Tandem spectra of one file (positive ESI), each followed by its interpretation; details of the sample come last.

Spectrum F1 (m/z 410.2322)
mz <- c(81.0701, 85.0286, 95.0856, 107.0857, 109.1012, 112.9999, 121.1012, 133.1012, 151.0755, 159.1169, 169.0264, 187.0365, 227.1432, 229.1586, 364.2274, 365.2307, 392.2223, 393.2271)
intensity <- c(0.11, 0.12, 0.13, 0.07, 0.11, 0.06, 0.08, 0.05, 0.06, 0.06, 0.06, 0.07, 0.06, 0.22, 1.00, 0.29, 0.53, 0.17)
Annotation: Mass differences fit H2O to 392.2223, CH2O2 to 364.2274. Tentative composition C25H32NO4+. Confidence 0.50. Eluted at 307 s.

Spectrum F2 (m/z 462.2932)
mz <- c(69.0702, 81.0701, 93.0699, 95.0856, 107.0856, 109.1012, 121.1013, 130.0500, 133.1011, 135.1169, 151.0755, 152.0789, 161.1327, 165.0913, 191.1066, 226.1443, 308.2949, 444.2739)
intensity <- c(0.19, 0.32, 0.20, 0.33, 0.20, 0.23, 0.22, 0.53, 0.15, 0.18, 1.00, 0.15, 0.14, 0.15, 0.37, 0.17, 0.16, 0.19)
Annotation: Fragments with one fitting formula: 130.0500 C5H8NO3+, 109.1012 C8H13+, 95.0856 C7H11+, 93.0699 C7H9+, 81.0701 C6H9+. No formula scored well. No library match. Eluted at 307 s.

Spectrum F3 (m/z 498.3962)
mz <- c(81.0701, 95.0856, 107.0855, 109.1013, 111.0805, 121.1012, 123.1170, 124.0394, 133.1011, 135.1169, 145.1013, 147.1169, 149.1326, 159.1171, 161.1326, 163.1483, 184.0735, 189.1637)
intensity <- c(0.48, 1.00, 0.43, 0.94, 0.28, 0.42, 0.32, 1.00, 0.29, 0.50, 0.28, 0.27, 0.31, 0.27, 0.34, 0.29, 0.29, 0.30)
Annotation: Fragments with one fitting formula: 135.1169 C10H15+, 109.1013 C8H13+, 107.0855 C8H11+, 95.0856 C7H11+, 81.0701 C6H9+. Tentative formulas, best first: C32H52NO3+ 0.39. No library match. Eluted at 308 s.

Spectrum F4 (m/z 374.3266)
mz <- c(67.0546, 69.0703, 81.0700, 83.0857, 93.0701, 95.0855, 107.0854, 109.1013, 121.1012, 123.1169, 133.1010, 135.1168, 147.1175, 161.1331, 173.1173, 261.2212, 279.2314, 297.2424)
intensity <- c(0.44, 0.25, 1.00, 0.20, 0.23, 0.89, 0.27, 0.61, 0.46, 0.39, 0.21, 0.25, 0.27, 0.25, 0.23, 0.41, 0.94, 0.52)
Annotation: Ion C21H44NO4+, likely [M+NH4]+ of C21H40O4; structure open. Confidence 0.89. Eluted at 309 s.

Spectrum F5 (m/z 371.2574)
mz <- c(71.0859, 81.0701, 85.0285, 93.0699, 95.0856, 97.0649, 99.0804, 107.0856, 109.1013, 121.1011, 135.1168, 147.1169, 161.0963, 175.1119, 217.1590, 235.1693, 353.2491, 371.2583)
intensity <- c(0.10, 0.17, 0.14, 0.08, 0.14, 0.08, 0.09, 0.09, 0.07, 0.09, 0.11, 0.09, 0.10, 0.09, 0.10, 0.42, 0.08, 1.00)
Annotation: Tentatively 3-oxochola-4,6-dien-24-oate, CC(CCC(=O)O)C1CCC2C3C=CC4=CC(=O)CCC4(C)C3CCC12C (C24H34O3, [M+H]+). Likely class: Steroids and steroid derivatives. Confidence 0.56. Eluted at 310 s.
Candidates for C24H34O3 [M+H]+, with the chance of each: 3-oxochola-4,6-dien-24-oate, CC(CCC(=O)O)C1CCC2C3C=CC4=CC(=O)CCC4(C)C3CCC12C, p=0.56 | CC(CCC(=O)O)C1CCC2C3C=CC4=CCCC(=O)C4(C)C3CCC12C, p=0.06 | CC(CC(=O)O)C1CCC2C3C=CC4=CC(=O)CC(C)C4(C)C3CCC12C, p=0.04 | something else, p=0.34

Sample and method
Species: Mus musculus
Acquired on: Q Exactive
Preparation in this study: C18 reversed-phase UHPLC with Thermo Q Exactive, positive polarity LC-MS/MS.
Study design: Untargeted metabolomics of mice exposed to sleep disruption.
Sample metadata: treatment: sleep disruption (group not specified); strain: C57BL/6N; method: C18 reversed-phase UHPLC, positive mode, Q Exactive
Dataset: ONR MouseStudy
Tags: Sleep disruption
